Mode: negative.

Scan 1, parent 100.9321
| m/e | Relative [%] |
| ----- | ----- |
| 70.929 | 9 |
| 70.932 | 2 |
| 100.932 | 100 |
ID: Likely inorganic or metal-containing ion. (p = 0.80). Retention 1317 s. Energy setting: 21.5.

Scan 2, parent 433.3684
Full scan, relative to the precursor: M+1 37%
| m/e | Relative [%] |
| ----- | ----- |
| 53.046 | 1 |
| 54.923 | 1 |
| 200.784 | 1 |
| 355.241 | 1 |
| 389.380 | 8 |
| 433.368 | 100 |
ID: Ion C28H49O3-, likely [M-H]- of C28H50O3; structure open. Retention 1319 s. Energy setting: 21.5.

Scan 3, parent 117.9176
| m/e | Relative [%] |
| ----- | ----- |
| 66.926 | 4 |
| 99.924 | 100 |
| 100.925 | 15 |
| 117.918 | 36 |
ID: Likely inorganic or metal-containing ion. (p = 0.65) The spectrum may be mixed. Retention 1318 s. Energy setting: 21.5.

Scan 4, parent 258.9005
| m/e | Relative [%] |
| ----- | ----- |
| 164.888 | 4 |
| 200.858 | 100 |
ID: Likely inorganic or metal-containing ion. This scan alone may not settle the call. (p = 0.78). Retention 1318 s. Energy setting: 21.5.

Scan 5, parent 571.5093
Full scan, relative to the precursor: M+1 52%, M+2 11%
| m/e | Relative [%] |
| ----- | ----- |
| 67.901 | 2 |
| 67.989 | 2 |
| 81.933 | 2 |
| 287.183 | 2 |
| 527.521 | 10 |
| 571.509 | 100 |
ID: Likely inorganic or metal-containing ion. (p = 0.65). Retention 1318 s. Energy setting: 21.5.

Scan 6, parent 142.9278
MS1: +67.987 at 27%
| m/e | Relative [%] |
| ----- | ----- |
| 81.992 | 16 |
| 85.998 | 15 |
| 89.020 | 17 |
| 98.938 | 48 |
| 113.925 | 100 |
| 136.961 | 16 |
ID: Likely inorganic or metal-containing ion. (p = 0.65). Retention 1319 s. Energy setting: 21.5.

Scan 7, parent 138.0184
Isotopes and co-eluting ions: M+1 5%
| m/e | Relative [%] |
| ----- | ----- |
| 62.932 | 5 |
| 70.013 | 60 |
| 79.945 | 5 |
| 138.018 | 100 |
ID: Likely inorganic or metal-containing ion. This scan alone may not settle the call. (p = 0.78). Retention 1318 s. Energy setting: 21.5.

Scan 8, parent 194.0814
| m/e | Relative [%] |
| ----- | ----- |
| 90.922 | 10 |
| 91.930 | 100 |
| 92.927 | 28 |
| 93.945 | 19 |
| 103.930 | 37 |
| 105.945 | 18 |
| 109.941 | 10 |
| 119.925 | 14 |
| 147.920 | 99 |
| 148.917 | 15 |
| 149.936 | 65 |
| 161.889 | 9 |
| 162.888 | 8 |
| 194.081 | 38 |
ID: Likely inorganic or metal-containing ion. (p = 0.80) The spectrum may be mixed. Retention 1318 s. Energy setting: 21.5.

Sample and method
Sample origin: Solanum lycopersicum
MS platform: Thermo Q Exactive Plus Orbitrap
Treatment: hypoxia (48 h waterlogging)
Material: roots
Strain: Moneymaker
Extract: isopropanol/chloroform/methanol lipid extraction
Method: C30 reversed phase, negative mode
Project: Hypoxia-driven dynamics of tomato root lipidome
